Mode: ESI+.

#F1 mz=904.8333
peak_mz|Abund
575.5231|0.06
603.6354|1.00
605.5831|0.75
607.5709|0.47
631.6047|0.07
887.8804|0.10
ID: Best ion formula, uncertain: C57H110NO6+. This scan alone may not settle the call. Eluted at 29.0 min.

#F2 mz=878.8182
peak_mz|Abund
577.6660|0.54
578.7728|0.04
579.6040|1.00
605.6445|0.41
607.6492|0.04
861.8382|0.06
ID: Best ion formula, uncertain: C55H108NO6+. Eluted at 29.0 min.

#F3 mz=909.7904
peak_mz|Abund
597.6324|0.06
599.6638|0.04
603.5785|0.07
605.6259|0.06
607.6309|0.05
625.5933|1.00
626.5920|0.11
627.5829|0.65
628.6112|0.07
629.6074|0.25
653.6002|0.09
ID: Ion C57H106NaO6+, likely [M+Na]+ of C57H106O6; structure open. Class: Glycerolipids. This scan alone may not settle the call. Eluted at 29.0 min.
Annotated peaks: m/z 605.6259 C41H81O2+; m/z 629.6074 C39H81O5+

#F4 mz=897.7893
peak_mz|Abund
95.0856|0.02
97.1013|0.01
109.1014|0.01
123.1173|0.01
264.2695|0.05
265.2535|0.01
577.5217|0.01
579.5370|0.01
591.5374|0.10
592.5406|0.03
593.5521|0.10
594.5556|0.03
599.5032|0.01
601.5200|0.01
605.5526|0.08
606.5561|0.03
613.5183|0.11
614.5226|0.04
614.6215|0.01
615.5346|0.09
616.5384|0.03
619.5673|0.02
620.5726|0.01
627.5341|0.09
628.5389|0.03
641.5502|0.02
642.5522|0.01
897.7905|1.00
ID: Ion C56H106NaO6+, likely [M+Na]+ of C56H106O6; structure open. Class: Glycerolipids. Eluted at 29.0 min.
Annotated peaks: m/z 95.0856 C7H11+; m/z 97.1013 C7H13+; m/z 109.1014 C8H13+; m/z 123.1173 C9H15+; m/z 265.2535 C18H33O+; m/z 577.5217 C37H69O4+; m/z 579.5370 C37H71O4+; m/z 591.5374 C38H71O4+; m/z 593.5521 C38H73O4+; m/z 599.5032 C37H68NaO4+; m/z 605.5526 C39H73O4+; m/z 613.5183 C38H70NaO4+; m/z 627.5341 C39H72NaO4+; m/z 641.5502 C40H74NaO4+; m/z 897.7905 C56H106NaO6+ precursor

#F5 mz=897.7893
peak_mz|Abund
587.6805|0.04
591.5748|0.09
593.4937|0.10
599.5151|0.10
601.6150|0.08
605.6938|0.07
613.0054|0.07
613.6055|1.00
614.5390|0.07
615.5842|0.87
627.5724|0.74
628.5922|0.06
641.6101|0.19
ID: Best ion formula, uncertain: C56H106NaO6+. This scan alone may not settle the call. Eluted at 29.0 min.

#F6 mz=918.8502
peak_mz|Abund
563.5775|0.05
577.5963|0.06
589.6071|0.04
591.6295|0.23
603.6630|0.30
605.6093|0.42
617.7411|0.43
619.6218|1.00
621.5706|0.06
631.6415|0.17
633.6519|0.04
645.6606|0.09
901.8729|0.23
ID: Best ion formula, uncertain: C58H112NO6+. Eluted at 29.1 min.

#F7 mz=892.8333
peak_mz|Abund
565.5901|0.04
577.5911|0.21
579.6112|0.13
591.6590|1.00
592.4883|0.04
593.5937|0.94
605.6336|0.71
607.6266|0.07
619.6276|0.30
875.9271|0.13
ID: Best ion formula, uncertain: C56H110NO6+. Eluted at 29.1 min.

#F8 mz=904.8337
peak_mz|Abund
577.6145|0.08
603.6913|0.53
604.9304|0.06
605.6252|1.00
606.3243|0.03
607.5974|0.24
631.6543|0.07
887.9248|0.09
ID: Best ion formula, uncertain: C57H110NO6+. Eluted at 29.1 min.
Annotated peaks: m/z 605.6252 C41H81O2+

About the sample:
Organism or sample type: Homo sapiens
MS platform: LTQ Velos ETD
Preparation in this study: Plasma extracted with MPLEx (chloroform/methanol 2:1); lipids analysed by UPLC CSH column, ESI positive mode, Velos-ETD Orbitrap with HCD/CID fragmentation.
Material: blood plasma
Method: LC-MS/MS lipidomics, positive mode
Study: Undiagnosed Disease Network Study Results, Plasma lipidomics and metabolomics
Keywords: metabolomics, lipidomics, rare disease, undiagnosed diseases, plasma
